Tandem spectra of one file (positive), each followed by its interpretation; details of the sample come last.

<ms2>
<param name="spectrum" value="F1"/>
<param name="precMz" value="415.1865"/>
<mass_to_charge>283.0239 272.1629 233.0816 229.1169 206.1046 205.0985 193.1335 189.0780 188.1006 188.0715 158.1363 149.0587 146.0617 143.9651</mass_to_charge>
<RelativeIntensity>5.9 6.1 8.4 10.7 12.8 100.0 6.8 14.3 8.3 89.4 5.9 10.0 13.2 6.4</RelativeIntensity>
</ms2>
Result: Best ion formula, uncertain: C22H27N2O6+. Observed at 0.9 min.

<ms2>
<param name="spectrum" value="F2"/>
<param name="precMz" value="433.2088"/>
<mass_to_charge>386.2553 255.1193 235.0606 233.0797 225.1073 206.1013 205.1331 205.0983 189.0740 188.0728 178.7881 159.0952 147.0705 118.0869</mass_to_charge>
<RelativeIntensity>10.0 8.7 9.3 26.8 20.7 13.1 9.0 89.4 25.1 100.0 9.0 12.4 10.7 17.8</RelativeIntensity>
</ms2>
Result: Best ion formula, uncertain: C21H29N4O6+. Observed at 1.0 min.

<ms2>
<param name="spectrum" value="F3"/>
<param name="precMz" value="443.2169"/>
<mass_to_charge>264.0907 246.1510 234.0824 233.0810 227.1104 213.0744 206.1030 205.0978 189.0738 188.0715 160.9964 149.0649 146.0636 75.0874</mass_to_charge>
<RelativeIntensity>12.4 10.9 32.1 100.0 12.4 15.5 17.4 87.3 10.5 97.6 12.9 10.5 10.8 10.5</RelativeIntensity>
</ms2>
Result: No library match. Formula: undetermined. Observed at 1.1 min.

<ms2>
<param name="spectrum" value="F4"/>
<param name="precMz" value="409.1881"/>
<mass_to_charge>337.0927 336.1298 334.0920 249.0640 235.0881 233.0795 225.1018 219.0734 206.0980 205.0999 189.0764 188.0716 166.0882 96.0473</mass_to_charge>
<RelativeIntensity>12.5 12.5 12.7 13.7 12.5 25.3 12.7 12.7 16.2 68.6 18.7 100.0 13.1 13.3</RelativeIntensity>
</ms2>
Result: Best ion formula, uncertain: C22H25N4O4+. Observed at 1.1 min.

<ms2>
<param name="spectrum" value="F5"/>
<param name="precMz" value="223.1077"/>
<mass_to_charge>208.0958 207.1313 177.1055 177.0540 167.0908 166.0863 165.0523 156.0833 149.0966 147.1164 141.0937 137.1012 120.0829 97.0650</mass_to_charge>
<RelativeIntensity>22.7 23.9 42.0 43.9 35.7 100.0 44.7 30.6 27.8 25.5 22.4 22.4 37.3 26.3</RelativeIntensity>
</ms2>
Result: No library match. Formula: undetermined. Low-mass fragments fit 166.0863 C9H12NO2+, 147.1164 C11H15+, 97.0650 C6H9O+. Observed at 1.1 min.

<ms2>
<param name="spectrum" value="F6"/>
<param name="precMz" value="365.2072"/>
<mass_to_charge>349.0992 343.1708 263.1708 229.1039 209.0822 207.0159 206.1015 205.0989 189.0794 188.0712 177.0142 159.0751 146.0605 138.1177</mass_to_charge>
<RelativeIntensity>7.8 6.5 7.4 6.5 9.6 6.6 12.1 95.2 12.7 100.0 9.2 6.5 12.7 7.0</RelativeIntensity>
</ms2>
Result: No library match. Formula: undetermined. Low-mass fragments fit 159.0751 C6H11N2O3+. Observed at 1.2 min.

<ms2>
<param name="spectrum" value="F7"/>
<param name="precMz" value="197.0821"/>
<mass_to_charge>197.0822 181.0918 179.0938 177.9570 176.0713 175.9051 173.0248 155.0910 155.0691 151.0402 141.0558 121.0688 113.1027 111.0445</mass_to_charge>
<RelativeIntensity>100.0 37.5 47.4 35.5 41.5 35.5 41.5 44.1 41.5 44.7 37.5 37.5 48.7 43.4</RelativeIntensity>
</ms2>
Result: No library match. Formula: undetermined. Mass differences fit C2H6O to 151.0402. Low-mass fragments fit 111.0445 C6H7O2+. Observed at 1.2 min.

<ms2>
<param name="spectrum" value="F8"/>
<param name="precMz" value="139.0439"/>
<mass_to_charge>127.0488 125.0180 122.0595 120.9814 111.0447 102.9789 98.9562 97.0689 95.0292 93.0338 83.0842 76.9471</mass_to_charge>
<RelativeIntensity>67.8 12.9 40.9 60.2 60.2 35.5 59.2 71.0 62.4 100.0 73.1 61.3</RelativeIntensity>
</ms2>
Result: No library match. Formula: undetermined. Observed at 1.2 min.

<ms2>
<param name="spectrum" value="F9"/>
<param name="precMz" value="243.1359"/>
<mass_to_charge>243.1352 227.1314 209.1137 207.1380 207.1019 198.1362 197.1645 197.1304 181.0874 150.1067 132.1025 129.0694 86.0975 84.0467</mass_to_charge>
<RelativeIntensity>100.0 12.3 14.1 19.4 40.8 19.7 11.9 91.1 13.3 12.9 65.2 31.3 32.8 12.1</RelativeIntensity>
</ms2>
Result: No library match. Formula: undetermined. Mass differences fit CH2O2 to 197.1304. Low-mass fragments fit 129.0694 C10H9+. Observed at 2.1 min.

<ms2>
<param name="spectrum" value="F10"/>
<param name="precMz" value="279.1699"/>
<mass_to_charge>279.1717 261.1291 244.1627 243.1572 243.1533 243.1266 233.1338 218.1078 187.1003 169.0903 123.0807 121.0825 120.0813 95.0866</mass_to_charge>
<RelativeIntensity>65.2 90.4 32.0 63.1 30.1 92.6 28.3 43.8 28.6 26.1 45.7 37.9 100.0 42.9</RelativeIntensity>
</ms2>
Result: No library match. Formula: undetermined. Low-mass fragments fit 123.0807 C8H11O+, 120.0813 C8H10N+. Often a marker: 120.0813 (phenylalanine immonium); isomers are possible. Observed at 2.4 min.

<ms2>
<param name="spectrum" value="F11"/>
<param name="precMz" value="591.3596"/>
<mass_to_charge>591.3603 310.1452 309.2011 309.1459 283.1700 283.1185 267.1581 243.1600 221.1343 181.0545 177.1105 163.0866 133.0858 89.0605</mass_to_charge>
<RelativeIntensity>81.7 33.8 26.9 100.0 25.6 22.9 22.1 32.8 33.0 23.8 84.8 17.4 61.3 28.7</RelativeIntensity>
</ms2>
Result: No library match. Formula: undetermined. Low-mass fragments fit 133.0858 C6H13O3+. Often a marker: 133.0858 (polyethylene glycol unit); isomers are possible. Observed at 2.9 min.

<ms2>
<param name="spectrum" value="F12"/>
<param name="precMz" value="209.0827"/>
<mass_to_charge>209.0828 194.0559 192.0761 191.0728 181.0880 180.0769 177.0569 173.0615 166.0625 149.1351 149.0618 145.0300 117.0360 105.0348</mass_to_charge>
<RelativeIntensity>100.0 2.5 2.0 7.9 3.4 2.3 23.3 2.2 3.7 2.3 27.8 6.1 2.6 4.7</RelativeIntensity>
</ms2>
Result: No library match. Formula: undetermined. Mass differences fit CO to 181.0880, C2H4O2 to 149.0618. Observed at 3.0 min.

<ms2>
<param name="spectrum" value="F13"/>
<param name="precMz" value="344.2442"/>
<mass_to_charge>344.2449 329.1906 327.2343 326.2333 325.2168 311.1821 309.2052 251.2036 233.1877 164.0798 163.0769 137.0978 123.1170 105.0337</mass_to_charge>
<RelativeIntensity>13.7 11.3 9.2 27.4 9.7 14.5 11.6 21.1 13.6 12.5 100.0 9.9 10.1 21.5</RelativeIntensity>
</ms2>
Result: Best ion formula, uncertain: C18H34NO5+. Observed at 3.3 min.

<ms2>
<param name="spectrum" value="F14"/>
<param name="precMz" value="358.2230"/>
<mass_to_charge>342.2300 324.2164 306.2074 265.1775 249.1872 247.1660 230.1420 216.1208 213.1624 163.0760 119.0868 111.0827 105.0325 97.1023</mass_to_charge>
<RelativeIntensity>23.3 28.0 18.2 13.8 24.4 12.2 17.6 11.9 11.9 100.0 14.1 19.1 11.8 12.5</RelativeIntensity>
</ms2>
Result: Best ion formula, uncertain: C18H32NO6+. Another ion of the same compound would help confirm this. Observed at 3.5 min.

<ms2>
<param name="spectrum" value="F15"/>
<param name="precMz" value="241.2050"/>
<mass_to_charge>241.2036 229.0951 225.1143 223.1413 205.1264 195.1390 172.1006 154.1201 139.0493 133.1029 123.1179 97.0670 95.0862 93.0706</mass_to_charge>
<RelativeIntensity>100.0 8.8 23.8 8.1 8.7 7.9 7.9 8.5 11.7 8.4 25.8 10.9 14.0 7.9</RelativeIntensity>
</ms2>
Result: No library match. Formula: undetermined. Observed at 3.5 min.

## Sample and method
Sample origin: Homo sapiens
Instrument: maXis
Preparation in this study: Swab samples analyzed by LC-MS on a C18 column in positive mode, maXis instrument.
Method: C18 column, positive mode, maXis
Material: skin swab, ear
Title: Surferbiome London
